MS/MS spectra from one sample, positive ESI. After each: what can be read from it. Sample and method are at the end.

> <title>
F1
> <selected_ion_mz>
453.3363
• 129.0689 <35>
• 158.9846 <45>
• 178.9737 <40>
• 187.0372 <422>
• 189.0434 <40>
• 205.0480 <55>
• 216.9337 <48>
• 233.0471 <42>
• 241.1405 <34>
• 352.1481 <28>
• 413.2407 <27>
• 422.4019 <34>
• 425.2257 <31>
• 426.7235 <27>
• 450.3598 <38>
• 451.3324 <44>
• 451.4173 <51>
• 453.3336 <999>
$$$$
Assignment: Ion formula probably C30H45O3+. It comes off at 770 s.

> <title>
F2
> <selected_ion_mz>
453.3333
• 85.0947 <38>
• 155.0079 <34>
• 165.0247 <29>
• 182.0776 <33>
• 187.0029 <29>
• 187.0385 <643> <C11H7O3+>
• 188.0397 <80>
• 205.0514 <66>
• 217.0847 <35> <C13H13O3+>
• 218.1483 <29>
• 230.1418 <33>
• 241.0885 <38>
• 365.1794 <34>
• 422.2015 <34>
• 433.3511 <38>
• 450.4058 <37>
• 451.4160 <56>
• 453.3351 <999> <C30H45O3+ precursor>
$$$$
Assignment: Ion formula probably C30H45O3+. A better scan would help confirm this. Confidence 0.66. It comes off at 771 s.

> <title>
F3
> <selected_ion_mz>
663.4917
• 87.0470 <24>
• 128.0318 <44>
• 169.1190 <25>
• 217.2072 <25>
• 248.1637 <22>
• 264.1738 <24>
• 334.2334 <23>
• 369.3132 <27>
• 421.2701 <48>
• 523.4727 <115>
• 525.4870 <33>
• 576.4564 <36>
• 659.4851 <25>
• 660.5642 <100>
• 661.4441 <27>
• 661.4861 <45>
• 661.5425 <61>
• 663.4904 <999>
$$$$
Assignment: Ion formula probably C36H72O8P+. A better scan would help confirm this. It comes off at 773 s.

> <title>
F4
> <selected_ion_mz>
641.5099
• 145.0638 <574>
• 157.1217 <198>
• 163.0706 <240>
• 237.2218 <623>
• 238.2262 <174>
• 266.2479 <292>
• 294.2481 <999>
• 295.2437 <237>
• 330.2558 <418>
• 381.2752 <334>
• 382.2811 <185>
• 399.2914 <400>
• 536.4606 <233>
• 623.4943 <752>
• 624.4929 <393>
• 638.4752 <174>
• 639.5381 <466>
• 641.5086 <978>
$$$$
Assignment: Ion formula probably C36H69N2O7+. It comes off at 773 s.

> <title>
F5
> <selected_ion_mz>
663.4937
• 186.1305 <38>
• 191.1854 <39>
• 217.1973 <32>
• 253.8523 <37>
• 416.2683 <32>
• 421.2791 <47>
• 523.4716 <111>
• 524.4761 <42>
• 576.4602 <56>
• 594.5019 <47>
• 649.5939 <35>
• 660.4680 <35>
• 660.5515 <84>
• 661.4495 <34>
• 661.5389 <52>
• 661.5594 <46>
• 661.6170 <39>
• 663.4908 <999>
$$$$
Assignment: Ion formula probably C36H72O8P+. A better scan would help confirm this. It comes off at 774 s.

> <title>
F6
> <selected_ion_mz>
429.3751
• 149.0970 <37> <C10H13O+>
• 151.0753 <21> <C9H11O2+>
• 163.1114 <47> <C11H15O+>
• 165.0914 <220> <C10H13O2+>
• 166.0967 <17>
• 176.0853 <19>
• 177.0934 <74>
• 191.1078 <42> <C12H15O2+>
• 201.1272 <19> <C14H17O+>
• 205.1279 <30>
• 206.1306 <18>
• 219.1375 <34> <C14H19O2+>
• 247.1683 <16> <C16H23O2+>
• 261.1951 <16>
• 303.2318 <22> <C20H31O2+>
• 373.3198 <19>
• 427.3029 <44>
• 429.3742 <999> <C29H49O2+ precursor>
$$$$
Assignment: Ion C29H49O2+, likely [M+H]+ of C29H48O2; structure open. Likely class: Prenol lipids. Confidence 0.84. It comes off at 775 s.
Candidates for C29H48O2 [M+H]+, with the chance of each: 25% Cc1c(C)c2c(c(C)c1O)CCC(C)(C=CCC(C)CCCC(C)CCCC(C)C)O2; 4% Cc1c(C)c2c(c(C)c1O)CCC(C)(CCCC(C)CCCC(C)CCC1CC1C)O2; 3% C=C(C)C(CCC(C)CCCC(C)C)CCC1(C)CCc2c(C)c(O)c(C)c(C)c2O1; 68% not listed

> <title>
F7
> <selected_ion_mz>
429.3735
• 85.0975 <27>
• 109.1017 <30> <C8H13+>
• 135.0845 <28>
• 149.0985 <42>
• 162.0698 <24>
• 163.1148 <123>
• 164.1179 <27>
• 165.0914 <548> <C10H13O2+>
• 166.0935 <45>
• 175.1095 <24>
• 176.1181 <29>
• 177.0934 <83>
• 179.1057 <35> <C11H15O2+>
• 191.1051 <42>
• 205.1231 <86> <C13H17O2+>
• 219.1372 <90> <C14H19O2+>
• 303.2346 <27> <C20H31O2+>
• 429.3735 <999> <C29H49O2+ precursor>
$$$$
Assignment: The ion is C29H49O2+. A better scan would help confirm this. Confidence 0.97. It comes off at 776 s.

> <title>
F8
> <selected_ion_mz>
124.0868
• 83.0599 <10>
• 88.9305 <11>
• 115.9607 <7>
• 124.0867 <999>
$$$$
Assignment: Ion formula probably C6H10N3+. It comes off at 777 s.

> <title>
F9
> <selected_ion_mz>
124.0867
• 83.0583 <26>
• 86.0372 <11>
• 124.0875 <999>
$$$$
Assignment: The ion is C6H10N3+. A better scan would help confirm this. It comes off at 779 s.

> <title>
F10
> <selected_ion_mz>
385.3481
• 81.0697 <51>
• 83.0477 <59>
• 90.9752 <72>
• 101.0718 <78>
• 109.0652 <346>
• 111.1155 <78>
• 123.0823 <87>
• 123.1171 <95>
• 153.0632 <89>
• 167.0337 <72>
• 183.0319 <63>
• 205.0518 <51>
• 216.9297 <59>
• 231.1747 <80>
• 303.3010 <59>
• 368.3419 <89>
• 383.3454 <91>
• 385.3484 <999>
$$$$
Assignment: Ion formula probably C27H45O+. It comes off at 780 s.

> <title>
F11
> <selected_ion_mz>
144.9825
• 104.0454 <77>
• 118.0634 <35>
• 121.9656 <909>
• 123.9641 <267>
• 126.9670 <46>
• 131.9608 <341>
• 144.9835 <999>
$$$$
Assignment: Reads as inorganic or metal-containing ion. Confidence 0.80. It comes off at 784 s.

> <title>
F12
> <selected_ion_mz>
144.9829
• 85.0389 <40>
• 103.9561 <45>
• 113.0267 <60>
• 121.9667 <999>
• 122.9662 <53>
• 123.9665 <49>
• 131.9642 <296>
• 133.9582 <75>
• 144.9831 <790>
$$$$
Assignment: Ion formula probably C5H2N2NaS+. A better scan would help confirm this. Some main peaks are unassigned, so the spectrum may be mixed. It comes off at 785 s.

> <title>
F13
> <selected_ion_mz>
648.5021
• 202.1242 <101> <C13H16NO+>
• 336.1595 <203> <C21H22NO3+>
• 338.1721 <63>
• 349.1599 <142>
• 350.1754 <167> <C22H24NO3+>
• 351.1768 <83>
• 362.1756 <89>
• 364.1904 <181> <C23H26NO3+>
• 366.2030 <59>
• 404.2214 <93>
• 615.4641 <310>
• 616.4697 <112>
• 630.4907 <875> <C42H64NO3+ loss of H2O>
• 631.4969 <370>
• 632.4921 <67>
• 645.4999 <148>
• 646.5149 <71>
• 648.4985 <999> <C42H66NO4+ precursor>
$$$$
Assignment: Ion formula probably C42H66NO4+. Confidence 0.57. It comes off at 786 s.

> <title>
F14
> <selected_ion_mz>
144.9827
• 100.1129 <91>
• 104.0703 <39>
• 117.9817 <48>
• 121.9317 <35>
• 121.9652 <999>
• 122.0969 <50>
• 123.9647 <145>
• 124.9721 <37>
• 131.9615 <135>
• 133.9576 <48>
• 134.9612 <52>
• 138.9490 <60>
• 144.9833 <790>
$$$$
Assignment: Reads as inorganic or metal-containing ion. Confidence 0.80. It comes off at 787 s.

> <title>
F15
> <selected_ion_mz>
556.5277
• 84.0880 <92>
• 96.0873 <78>
• 123.1169 <81> <C9H15+>
• 168.8540 <89>
• 227.0430 <86>
• 252.2709 <162> <C17H34N+>
• 265.2502 <78>
• 266.2832 <132> <C18H36N+>
• 283.1498 <84>
• 284.2955 <173> <C18H38NO+>
• 288.2070 <86>
• 302.3021 <70>
• 520.4998 <151>
• 538.5162 <697> <C34H68NO3+ loss of H2O>
• 553.8595 <86>
• 554.3630 <122>
• 554.4973 <111>
• 556.5308 <999> <C34H70NO4+ precursor>
$$$$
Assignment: The ion is C34H70NO4+. A better scan would help confirm this. Confidence 0.93. It comes off at 791 s.

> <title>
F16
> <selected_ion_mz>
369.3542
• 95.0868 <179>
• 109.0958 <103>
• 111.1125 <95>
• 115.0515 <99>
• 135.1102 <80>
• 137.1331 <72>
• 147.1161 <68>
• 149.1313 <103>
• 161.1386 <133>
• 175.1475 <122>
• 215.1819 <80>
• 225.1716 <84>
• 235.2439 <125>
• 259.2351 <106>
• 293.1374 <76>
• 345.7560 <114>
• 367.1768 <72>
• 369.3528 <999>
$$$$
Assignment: The ion is C27H45+. A better scan would help confirm this. It comes off at 796 s.

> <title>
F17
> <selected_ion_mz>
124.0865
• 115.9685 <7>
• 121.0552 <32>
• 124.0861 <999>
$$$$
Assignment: Ion formula probably C6H10N3+. A better scan would help confirm this. It comes off at 798 s.

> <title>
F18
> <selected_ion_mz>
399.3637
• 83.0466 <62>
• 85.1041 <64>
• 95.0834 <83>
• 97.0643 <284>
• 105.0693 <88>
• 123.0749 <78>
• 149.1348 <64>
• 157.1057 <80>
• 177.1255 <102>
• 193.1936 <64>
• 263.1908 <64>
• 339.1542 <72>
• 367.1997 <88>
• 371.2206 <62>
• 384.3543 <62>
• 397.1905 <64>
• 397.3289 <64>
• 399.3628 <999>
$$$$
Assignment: The ion is C28H47O+. A better scan would help confirm this. It comes off at 799 s.

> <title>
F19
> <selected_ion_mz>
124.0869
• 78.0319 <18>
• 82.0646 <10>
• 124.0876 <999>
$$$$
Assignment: Ion C6H10N3+, likely [M+H]+ of C6H9N3; structure open. It comes off at 800 s.

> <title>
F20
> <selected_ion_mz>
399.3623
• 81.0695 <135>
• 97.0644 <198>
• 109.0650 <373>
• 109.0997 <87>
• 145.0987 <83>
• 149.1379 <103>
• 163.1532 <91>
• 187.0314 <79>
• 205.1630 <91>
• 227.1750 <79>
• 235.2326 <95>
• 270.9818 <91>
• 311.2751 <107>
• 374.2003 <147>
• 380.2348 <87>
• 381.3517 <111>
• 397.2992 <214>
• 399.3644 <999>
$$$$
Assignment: Ion C28H47O+, likely [M+H]+ of C28H46O; structure open. It comes off at 800 s.

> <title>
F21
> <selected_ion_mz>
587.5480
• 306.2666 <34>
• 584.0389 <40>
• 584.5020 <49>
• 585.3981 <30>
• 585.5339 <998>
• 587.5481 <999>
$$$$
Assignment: Ion formula probably C36H72N2NaO2+. Another ion of the same compound would help confirm this. It comes off at 804 s.

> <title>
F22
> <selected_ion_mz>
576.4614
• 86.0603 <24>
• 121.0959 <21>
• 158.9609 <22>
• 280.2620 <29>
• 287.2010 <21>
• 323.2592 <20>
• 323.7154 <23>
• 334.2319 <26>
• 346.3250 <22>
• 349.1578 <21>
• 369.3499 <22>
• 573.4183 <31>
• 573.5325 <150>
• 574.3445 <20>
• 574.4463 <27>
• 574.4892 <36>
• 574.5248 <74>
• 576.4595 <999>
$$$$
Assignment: Ion formula probably C33H63NNaO5+. Another ion of the same compound would help confirm this. It comes off at 805 s.

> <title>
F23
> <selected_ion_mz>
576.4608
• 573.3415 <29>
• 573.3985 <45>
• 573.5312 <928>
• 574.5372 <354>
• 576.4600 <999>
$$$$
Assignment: Ion formula probably C33H63NNaO5+. Some main peaks are unassigned, so the spectrum may be mixed. It comes off at 807 s.

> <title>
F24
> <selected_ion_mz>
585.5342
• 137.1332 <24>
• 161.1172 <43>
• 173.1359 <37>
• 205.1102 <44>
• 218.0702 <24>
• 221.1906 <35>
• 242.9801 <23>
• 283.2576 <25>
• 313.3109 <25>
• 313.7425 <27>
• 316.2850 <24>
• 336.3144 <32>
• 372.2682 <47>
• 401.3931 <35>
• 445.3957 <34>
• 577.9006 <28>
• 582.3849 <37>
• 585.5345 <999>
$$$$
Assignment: The ion is C36H70N2NaO2+. Another ion of the same compound would help confirm this. It comes off at 807 s.

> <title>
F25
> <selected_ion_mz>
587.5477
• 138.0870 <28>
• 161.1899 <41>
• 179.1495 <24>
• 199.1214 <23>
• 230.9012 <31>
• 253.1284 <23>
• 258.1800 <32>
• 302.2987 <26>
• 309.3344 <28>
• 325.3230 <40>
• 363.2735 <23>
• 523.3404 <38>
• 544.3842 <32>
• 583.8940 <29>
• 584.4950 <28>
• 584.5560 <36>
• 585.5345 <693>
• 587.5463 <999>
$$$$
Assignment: The ion is C36H72N2NaO2+. Another ion of the same compound would help confirm this. It comes off at 808 s.

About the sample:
Source: Mus musculus
Instrument: maXis
Preparation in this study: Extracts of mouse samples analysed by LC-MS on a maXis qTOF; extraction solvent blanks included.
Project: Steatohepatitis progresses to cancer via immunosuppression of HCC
Tags: HCC, NAFLD, NASH
